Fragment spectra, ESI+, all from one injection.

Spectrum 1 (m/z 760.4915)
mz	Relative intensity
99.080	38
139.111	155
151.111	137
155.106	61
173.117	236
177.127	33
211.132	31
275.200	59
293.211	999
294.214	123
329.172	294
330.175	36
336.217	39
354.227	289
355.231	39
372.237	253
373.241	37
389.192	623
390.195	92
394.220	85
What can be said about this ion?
Fragments with one fitting formula: 173.117 C9H17O3+, 155.106 C9H15O2+, 151.111 C10H15O+, 139.111 C9H15O+. tR 4.9 min.

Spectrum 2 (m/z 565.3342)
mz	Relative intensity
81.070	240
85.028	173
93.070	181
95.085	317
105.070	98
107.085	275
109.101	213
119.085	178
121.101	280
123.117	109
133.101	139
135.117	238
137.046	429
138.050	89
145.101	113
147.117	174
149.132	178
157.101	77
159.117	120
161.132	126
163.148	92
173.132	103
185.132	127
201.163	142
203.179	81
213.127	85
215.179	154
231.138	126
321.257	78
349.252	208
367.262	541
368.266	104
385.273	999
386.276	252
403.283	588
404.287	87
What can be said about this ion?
Ion formula probably C31H49O9+. Another ion of the same compound would help confirm this. Estimated probability 0.55. tR 4.9 min.
Fragment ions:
403.283: C25H39O4+
385.273: C25H37O3+
367.262: C25H35O2+
321.257: C24H33+
231.138: C15H19O2+
215.179: C16H23+
213.127: C15H17O+
203.179: C15H23+
201.163: C15H21+
185.132: C14H17+
173.132: C13H17+
163.148: C12H19+
161.132: C12H17+
159.117: C12H15+
157.101: C12H13+
149.132: C11H17+
147.117: C11H15+
145.101: C11H13+
135.117: C10H15+
123.117: C9H15+
119.085: C9H11+
109.101: C8H13+
107.085: C8H11+
105.070: C8H9+
95.085: C7H11+
93.070: C7H9+
85.028: C4H5O2+
81.070: C6H9+

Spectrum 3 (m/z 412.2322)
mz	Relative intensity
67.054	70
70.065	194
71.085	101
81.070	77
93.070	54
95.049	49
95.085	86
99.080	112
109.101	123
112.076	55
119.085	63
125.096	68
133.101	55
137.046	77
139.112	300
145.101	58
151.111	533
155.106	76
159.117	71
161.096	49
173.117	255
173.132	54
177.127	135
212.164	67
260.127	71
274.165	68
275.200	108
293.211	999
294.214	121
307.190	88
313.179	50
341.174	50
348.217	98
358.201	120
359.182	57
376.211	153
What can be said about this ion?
Likely formula C21H30O7 ([M+NH4]+, ion C21H34NO7+). A better scan would help confirm this. Estimated probability 0.76. tR 4.9 min.
Fragment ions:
376.211: C21H30NO5+
358.201: C21H28NO4+
348.217: C20H30NO4+
341.174: C21H25O4+
313.179: C20H25O3+
307.190: C18H27O4+
293.211: C18H29O3+
275.200: C18H27O2+
212.164: C12H22NO2+
177.127: C12H17O+
173.132: C13H17+
173.117: C9H17O3+
161.096: C11H13O+
159.117: C12H15+
155.106: C9H15O2+
151.111: C10H15O+
145.101: C11H13+
139.112: C9H15O+
125.096: C8H13O+
119.085: C9H11+
109.101: C8H13+
99.080: C6H11O+
95.085: C7H11+
95.049: C6H7O+
93.070: C7H9+
81.070: C6H9+
71.085: C5H11+
67.054: C5H7+

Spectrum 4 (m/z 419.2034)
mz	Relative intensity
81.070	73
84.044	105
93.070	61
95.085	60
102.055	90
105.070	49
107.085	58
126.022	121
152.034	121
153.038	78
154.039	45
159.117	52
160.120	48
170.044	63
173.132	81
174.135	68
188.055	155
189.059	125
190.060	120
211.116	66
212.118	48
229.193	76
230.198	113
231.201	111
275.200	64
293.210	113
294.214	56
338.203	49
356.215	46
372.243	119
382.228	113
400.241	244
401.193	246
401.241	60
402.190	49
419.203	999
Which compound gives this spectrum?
The ion is C21H32NaO7+. A better scan would help confirm this. tR 4.9 min.

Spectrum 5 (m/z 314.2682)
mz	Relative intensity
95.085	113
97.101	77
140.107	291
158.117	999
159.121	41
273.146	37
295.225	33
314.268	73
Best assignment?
Likely formula C18H35NO3 ([M+H]+, ion C18H36NO3+). Estimated probability 0.79. tR 5.0 min.
Fragment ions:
314.268: C18H36NO3+ precursor
158.117: C8H16NO2+
140.107: C8H14NO+
97.101: C7H13+
95.085: C7H11+

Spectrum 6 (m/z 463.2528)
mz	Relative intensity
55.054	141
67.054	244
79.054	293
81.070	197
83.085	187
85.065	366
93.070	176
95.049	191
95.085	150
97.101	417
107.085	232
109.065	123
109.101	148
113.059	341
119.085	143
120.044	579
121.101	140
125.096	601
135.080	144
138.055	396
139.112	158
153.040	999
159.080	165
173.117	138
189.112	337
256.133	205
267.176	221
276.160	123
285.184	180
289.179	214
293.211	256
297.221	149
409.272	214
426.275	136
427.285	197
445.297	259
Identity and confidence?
Fragments with one fitting formula: 173.117 C9H17O3+, 139.112 C9H15O+, 138.055 C7H8NO2+, 135.080 C9H11O+, 125.096 C8H13O+, 119.085 C9H11+, 113.059 C6H9O2+, 109.101 C8H13+, 109.065 C7H9O+, 107.085 C8H11+, 97.101 C7H13+, 95.085 C7H11+, 95.049 C6H7O+, 93.070 C7H9+, 85.065 C5H9O+, 83.085 C6H11+, 81.070 C6H9+, 79.054 C6H7+, 67.054 C5H7+, 55.054 C4H7+. tR 5.0 min.

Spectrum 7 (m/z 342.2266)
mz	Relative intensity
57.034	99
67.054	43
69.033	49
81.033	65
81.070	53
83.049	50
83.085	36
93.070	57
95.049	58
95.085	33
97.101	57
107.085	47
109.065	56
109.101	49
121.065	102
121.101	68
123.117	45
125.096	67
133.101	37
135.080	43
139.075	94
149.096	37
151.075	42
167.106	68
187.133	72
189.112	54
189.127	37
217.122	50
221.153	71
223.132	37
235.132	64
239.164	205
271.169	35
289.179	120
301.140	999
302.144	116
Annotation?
The ion is C18H32NO5+. A better scan would help confirm this. Much of the strong signal is not assigned to this ion. tR 5.0 min.

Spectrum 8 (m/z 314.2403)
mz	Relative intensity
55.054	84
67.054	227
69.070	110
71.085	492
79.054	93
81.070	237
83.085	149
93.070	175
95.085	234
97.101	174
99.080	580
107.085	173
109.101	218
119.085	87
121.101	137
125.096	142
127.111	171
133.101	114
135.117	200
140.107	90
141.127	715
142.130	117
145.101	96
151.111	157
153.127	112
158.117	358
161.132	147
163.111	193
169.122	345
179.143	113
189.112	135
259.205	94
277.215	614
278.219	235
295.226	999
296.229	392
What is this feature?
Ion formula probably C18H33O4+. The selected precursor is its M+1 isotope peak. Estimated probability 0.90. tR 5.0 min.

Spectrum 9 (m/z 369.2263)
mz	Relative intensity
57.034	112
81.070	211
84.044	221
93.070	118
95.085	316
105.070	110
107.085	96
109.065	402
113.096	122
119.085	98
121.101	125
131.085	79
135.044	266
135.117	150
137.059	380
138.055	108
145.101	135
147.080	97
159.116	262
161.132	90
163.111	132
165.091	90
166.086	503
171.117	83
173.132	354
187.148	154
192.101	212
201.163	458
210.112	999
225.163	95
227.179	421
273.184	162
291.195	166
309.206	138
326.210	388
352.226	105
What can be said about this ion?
Ion formula probably C20H33O6+. Estimated probability 0.59. tR 5.0 min.
Fragment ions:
309.206: C18H29O4+
291.195: C18H27O3+
273.184: C18H25O2+
227.179: C17H23+
225.163: C17H21+
201.163: C15H21+
187.148: C14H19+
173.132: C13H17+
171.117: C13H15+
165.091: C10H13O2+
163.111: C11H15O+
161.132: C12H17+
159.116: C12H15+
147.080: C10H11O+
145.101: C11H13+
137.059: C8H9O2+
135.117: C10H15+
135.044: C8H7O2+
131.085: C10H11+
119.085: C9H11+
113.096: C7H13O+
109.065: C7H9O+
107.085: C8H11+
105.070: C8H9+
95.085: C7H11+
93.070: C7H9+
81.070: C6H9+
57.034: C3H5O+

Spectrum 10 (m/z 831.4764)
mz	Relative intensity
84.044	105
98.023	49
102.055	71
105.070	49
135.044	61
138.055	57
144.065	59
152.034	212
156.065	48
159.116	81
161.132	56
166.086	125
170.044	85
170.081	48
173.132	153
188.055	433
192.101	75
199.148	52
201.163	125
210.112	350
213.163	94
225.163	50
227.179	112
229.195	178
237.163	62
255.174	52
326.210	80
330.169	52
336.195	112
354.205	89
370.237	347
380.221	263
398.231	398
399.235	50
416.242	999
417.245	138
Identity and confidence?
Ion formula probably C48H67N2O10+. Estimated probability 0.81. tR 5.0 min.
Fragment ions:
416.242: C24H34NO5+
398.231: C24H32NO4+
380.221: C24H30NO3+
370.237: C23H32NO3+
354.205: C22H28NO3+
336.195: C22H26NO2+
330.169: C19H24NO4+
326.210: C21H28NO2+
255.174: C18H23O+
237.163: C18H21+
229.195: C17H25+
227.179: C17H23+
225.163: C17H21+
213.163: C16H21+
210.112: C11H16NO3+
201.163: C15H21+
199.148: C15H19+
192.101: C11H14NO2+
188.055: C7H10NO5+
173.132: C13H17+
170.081: C8H12NO3+
170.044: C7H8NO4+
166.086: C9H12NO2+
161.132: C12H17+
159.116: C12H15+
156.065: C7H10NO3+
152.034: C7H6NO3+
144.065: C6H10NO3+
138.055: C7H8NO2+
135.044: C8H7O2+
105.070: C8H9+
102.055: C4H8NO2+
98.023: C4H4NO2+
84.044: C4H6NO+

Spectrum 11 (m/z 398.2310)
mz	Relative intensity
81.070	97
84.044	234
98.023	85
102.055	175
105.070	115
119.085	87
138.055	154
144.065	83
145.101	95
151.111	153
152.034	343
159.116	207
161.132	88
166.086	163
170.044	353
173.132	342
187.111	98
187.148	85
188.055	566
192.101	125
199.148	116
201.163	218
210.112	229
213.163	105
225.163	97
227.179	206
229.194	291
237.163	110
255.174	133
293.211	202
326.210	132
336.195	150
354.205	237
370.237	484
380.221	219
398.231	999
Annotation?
Likely formula C24H31NO4 ([M+H]+, ion C24H32NO4+). Class: Pyrrolines. Estimated probability 0.89. tR 5.0 min.
Fragment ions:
398.231: C24H32NO4+ precursor
380.221: C24H30NO3+
370.237: C23H32NO3+
354.205: C22H28NO3+
336.195: C22H26NO2+
326.210: C21H28NO2+
293.211: C18H29O3+
255.174: C18H23O+
237.163: C18H21+
229.194: C17H25+
227.179: C17H23+
225.163: C17H21+
213.163: C16H21+
210.112: C11H16NO3+
201.163: C15H21+
199.148: C15H19+
192.101: C11H14NO2+
187.148: C14H19+
187.111: C13H15O+
173.132: C13H17+
170.044: C7H8NO4+
166.086: C9H12NO2+
161.132: C12H17+
159.116: C12H15+
152.034: C7H6NO3+
151.111: C10H15O+
145.101: C11H13+
144.065: C6H10NO3+
138.055: C7H8NO2+
119.085: C9H11+
105.070: C8H9+
102.055: C4H8NO2+
98.023: C4H4NO2+
84.044: C4H6NO+
81.070: C6H9+
Possible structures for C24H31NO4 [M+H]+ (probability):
Altercrasin E, CC=CC1C=C2C=CC3CC(C)CCC3C2(C)C(=O)C12C(=O)NC(C(C)O)C2=O, p=0.15
CC=CC=CC1C=CC2CC(C)C=CC2C1(C)C(O)=C1C(=O)NC(C(C)O)C1=O (in silico), p=0.10
none of these, p=0.75

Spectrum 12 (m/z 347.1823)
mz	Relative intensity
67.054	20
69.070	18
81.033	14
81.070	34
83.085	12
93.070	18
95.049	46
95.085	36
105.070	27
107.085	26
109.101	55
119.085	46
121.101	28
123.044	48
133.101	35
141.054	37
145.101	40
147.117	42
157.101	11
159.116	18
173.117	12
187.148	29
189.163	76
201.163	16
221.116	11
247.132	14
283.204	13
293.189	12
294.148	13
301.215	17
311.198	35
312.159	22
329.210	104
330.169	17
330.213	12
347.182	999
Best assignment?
Fragments with one fitting formula: 173.117 C9H17O3+, 159.116 C12H15+, 157.101 C12H13+, 147.117 C11H15+, 145.101 C11H13+, 141.054 C7H9O3+, 123.044 C7H7O2+, 119.085 C9H11+, 109.101 C8H13+, 107.085 C8H11+, 105.070 C8H9+, 95.085 C7H11+, 95.049 C6H7O+, 93.070 C7H9+, 83.085 C6H11+, 81.070 C6H9+, 81.033 C5H5O+, 69.070 C5H9+, 67.054 C5H7+. tR 5.0 min.

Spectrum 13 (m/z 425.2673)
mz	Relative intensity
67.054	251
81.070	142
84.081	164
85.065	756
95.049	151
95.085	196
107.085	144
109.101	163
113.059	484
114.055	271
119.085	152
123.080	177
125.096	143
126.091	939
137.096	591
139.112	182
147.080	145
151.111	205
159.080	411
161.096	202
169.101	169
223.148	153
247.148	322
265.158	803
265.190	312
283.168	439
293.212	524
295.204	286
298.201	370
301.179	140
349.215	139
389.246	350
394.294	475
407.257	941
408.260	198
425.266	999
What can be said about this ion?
Losses from the precursor: H2O to 407.257, 2 H2O to 389.246. Fragments with one fitting formula: 169.101 C13H13+, 151.111 C10H15O+, 139.112 C9H15O+, 137.096 C9H13O+, 126.091 C7H12NO+, 125.096 C8H13O+, 123.080 C8H11O+, 119.085 C9H11+, 114.055 C5H8NO2+, 113.059 C6H9O2+, 109.101 C8H13+, 107.085 C8H11+, 95.085 C7H11+, 95.049 C6H7O+, 85.065 C5H9O+, 84.081 C5H10N+, 81.070 C6H9+, 67.054 C5H7+. Possible markers: 84.081 (lysine or pipecolate immonium). tR 5.0 min.

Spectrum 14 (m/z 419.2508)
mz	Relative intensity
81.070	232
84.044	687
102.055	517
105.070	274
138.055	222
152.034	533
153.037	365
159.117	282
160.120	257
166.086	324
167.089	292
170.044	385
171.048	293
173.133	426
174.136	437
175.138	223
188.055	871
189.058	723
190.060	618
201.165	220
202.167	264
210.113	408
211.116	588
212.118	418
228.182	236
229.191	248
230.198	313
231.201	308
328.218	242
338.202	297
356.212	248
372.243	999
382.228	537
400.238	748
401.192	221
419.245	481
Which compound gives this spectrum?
Fragments with one fitting formula: 173.133 C13H17+, 170.044 C7H8NO4+, 166.086 C9H12NO2+, 138.055 C7H8NO2+, 105.070 C8H9+, 102.055 C4H8NO2+, 84.044 C4H6NO+, 81.070 C6H9+. Possible markers: 84.044 (glutamate or glutamine fragment). tR 5.0 min.

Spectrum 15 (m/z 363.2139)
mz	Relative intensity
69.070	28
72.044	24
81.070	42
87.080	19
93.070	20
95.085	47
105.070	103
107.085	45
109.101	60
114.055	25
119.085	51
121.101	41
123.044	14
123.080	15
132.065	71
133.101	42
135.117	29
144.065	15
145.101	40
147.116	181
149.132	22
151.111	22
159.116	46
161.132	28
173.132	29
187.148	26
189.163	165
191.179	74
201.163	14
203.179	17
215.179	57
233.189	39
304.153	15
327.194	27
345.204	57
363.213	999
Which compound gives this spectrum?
Ion formula probably C19H32NaO5+. Another ion of the same compound would help confirm this. Estimated probability 0.69. tR 5.0 min.
Fragment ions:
363.213: C19H32NaO5+ precursor
345.204: C19H30NaO4+
233.189: C16H25O+
215.179: C16H23+
203.179: C15H23+
201.163: C15H21+
191.179: C14H23+
189.163: C14H21+
187.148: C14H19+
173.132: C13H17+
161.132: C12H17+
159.116: C12H15+
151.111: C10H15O+
149.132: C11H17+
147.116: C11H15+
145.101: C11H13+
135.117: C10H15+
123.080: C8H11O+
123.044: C7H7O2+
119.085: C9H11+
109.101: C8H13+
107.085: C8H11+
105.070: C8H9+
95.085: C7H11+
93.070: C7H9+
87.080: C5H11O+
81.070: C6H9+
69.070: C5H9+

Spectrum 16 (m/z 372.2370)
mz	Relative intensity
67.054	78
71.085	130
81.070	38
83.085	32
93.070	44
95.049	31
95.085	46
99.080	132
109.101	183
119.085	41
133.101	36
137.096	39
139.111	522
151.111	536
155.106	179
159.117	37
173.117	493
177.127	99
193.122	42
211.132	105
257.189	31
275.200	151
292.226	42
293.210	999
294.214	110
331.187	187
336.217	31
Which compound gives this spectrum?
Ion formula probably C19H34NO6+. Another ion of the same compound would help confirm this. Estimated probability 0.74. tR 5.0 min.
Fragment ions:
293.210: C18H29O3+
292.226: C18H30NO2+
275.200: C18H27O2+
211.132: C12H19O3+
193.122: C12H17O2+
177.127: C12H17O+
173.117: C9H17O3+
155.106: C9H15O2+
151.111: C10H15O+
139.111: C9H15O+
119.085: C9H11+
109.101: C8H13+
99.080: C6H11O+
95.085: C7H11+
93.070: C7H9+
71.085: C5H11+
67.054: C5H7+

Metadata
Species: Alternaria
Mass spectrometer: Q Exactive
Study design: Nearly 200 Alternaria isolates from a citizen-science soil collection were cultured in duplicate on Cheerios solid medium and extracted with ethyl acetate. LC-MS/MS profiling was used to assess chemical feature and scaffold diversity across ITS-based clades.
Time: 3 weeks
Material: fungal culture extract
Extract: ethyl acetate
Method: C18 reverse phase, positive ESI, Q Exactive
Study: Chemical and Genetic Fungal Diversity
Keywords: LCMS, ALTERNARIA
Accession: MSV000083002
